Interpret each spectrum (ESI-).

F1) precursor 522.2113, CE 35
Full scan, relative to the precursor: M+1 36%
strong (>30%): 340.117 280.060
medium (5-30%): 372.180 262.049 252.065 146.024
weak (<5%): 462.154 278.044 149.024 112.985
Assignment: Candidate ion formulas, none certain: C29H32NO8- (score 0.62, explains 78%). The first would be C29H33NO8 as [M-H]-. Under C29H32NO8-: fragments: 462.154 C26H24NO7-, 372.180 C21H26NO5-, 340.117 C19H18NO5-, 280.060 C16H10NO4-, 252.065 C15H10NO3-. Retention time: 107 s.

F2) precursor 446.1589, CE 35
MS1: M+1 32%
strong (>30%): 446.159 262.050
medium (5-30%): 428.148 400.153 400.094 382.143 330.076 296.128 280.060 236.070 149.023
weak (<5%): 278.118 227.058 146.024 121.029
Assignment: Tentative composition C26H24NO6-. Retention time: 108 s.
Fragment ions: 446.159: precursor; 428.148: C26H22NO5- loss of H2O; 400.153: C25H22NO4- loss of CH2O2; 382.143: C25H20NO3- loss of CH2O2 + H2O; 330.076: C20H12NO4-; 296.128: C18H18NO3-; 280.060: C16H10NO4-; 236.070: C15H10NO2-; 149.023: C8H5O3-; 121.029: C7H5O2-

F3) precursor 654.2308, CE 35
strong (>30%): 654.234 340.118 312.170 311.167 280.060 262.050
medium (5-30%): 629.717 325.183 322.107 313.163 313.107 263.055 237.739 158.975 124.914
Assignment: Candidate ion formulas, none certain: C37H36NO10- (score 0.16, explains 82%). Retention time: 108 s.

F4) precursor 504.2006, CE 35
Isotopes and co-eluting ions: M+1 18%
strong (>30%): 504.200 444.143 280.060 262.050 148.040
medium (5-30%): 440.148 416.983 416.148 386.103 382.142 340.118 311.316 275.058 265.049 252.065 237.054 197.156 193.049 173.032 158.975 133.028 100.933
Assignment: Candidate ion formulas, none certain: C29H30NO7- (score 0.41, explains 85%). Retention time: 109 s.

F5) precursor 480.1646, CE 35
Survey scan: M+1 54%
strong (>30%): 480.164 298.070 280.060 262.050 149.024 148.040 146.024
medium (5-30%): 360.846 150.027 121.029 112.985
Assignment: Tentative composition C26H26NO8-. This ion alone may not settle the call. Retention time: 109 s.
Fragment ions: 480.164: precursor; 298.070: C16H12NO5-; 280.060: C16H10NO4-; 149.024: C8H5O3-; 148.040: C8H6NO2-; 121.029: C7H5O2-

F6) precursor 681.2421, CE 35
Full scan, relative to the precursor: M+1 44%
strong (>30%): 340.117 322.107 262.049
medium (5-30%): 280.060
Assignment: Possibly a dimer of the ion at 340.117. Candidate ion formulas, none certain: C32H41O16- (score 0.13, explains 100%). Retention time: 110 s.

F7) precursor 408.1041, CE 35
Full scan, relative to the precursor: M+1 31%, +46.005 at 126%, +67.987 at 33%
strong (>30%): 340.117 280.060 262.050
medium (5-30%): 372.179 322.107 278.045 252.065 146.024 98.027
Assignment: Candidate ion formulas, none certain: C17H18N3O9- (score 0.54, explains 88%). The first would be C17H19N3O9 as [M-H]-. Under C17H18N3O9-: fragments: 280.060 C16H10NO4-, 252.065 C15H10NO3-. Retention time: 110 s.

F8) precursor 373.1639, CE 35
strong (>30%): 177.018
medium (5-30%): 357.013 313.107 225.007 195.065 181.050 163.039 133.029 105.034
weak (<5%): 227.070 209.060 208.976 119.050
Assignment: Candidate ion formulas, none certain: C21H25O6- (score 0.78, explains 72%). The first would be C21H26O6 as [M-H]-. Under C21H25O6-: main product ions: 313.107 C18H17O5-, 209.060 C14H9O2-, 195.065 C10H11O4-, 181.050 C9H9O4-, 177.018 C9H5O4-, 163.039 C9H7O3-, 133.029 C8H5O2-, 119.050 C8H7O-, 105.034 C7H5O-. The spectrum may be mixed. Retention time: 112 s.

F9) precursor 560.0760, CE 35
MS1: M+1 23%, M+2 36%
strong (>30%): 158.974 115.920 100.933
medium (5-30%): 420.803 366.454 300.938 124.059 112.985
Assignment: Likely inorganic or metal-containing ion. Retention time: 114 s.

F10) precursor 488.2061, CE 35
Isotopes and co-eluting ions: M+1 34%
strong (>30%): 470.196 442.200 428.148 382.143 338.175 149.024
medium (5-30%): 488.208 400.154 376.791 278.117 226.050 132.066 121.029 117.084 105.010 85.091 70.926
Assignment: Neutral losses: H2O to 470.196, CH2O2 to 442.200. Candidate ion formulas, none certain: C29H30NO6- (score 0.71, explains 82%); C21H34N3O8S- (score 0.16, explains 86%). Under C29H30NO6-: fragment formulas: 470.196 C29H28NO5-, 442.200 C28H28NO4-, 428.148 C26H22NO5-, 400.154 C25H22NO4-, 382.143 C25H20NO3-, 338.175 C21H24NO3-, 278.117 C18H16NO2-, 226.050 C13H8NO3-, 149.024 C8H5O3-, 132.066 C5H10NO3-, 121.029 C7H5O2-. Retention time: 116 s.

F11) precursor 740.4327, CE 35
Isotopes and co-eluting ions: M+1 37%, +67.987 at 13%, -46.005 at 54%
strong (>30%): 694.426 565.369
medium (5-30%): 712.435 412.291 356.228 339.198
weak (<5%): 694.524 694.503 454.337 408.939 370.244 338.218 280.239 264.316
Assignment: Neutral losses: CH2O2 to 694.426. Candidate ion formulas, none certain: C37H62N3O12- (score 0.13, explains 76%); C42H62NO10- (score 0.13, explains 76%). Retention time: 119 s.

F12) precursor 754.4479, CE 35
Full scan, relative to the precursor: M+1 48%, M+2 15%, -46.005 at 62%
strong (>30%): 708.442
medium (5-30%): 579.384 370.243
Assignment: Neutral losses: CH2O2 to 708.442. Candidate ion formulas, none certain: C38H64N3O12- (score 0.22, explains 100%); C43H64NO10- (score 0.12, explains 96%). Retention time: 119 s.

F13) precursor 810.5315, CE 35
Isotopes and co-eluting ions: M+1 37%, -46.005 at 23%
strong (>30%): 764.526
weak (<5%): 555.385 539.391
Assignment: Tentative composition C40H72N7O10-. Retention time: 119 s.
Fragment ions: 764.526: C39H70N7O8- loss of CH2O2

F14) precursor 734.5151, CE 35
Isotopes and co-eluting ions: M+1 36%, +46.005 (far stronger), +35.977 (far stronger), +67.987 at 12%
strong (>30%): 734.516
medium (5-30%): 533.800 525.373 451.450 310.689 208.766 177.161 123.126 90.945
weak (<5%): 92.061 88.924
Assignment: Ion formula C38H68N7O7-; adduct and structure open. This ion alone may not settle the call. Retention time: 126 s.

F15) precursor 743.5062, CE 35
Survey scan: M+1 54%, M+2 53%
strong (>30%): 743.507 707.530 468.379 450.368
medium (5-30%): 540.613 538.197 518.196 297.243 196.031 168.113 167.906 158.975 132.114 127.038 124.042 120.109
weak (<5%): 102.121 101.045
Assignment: Neutral losses: HCl to 707.530. Retention time: 136 s.

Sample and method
Organism or sample type: Homo sapiens
Mass spectrometer: Obitrap ID-X Tribrid
Method: HILIC, negative ESI, metabolomics
Decomposition stage: Skeletonised
Clinical group: deceased body donor
Material: tibial bone
Time: 219 days post-mortem
Project: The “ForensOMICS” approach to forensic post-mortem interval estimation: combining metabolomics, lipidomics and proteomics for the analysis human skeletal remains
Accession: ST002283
